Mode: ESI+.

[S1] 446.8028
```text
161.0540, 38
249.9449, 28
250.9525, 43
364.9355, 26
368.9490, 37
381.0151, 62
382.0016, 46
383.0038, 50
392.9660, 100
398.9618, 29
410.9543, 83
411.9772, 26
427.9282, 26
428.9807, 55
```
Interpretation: Reads as inorganic or metal-containing ion. Confidence 0.65. Observed at 1.7 min.

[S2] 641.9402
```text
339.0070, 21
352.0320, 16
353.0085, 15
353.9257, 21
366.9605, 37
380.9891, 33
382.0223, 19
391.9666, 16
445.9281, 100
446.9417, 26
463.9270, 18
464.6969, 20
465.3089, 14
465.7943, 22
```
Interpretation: Reads as inorganic or metal-containing ion. Confidence 0.65. Observed at 1.8 min.

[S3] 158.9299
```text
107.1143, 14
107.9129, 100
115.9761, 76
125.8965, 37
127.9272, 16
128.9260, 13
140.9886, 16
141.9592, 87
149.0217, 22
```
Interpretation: Reads as inorganic or metal-containing ion. Confidence 0.65. Observed at 19.0 min.

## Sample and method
Organism or sample type: Fungi
Acquired on: amaZon X
Preparation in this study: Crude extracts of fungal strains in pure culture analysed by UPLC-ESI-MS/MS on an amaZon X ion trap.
Run details: material: crude extract of pure fungal culture; setting: root endosphere isolate; method: UPLC-ESI-MS/MS, amaZon X
Title: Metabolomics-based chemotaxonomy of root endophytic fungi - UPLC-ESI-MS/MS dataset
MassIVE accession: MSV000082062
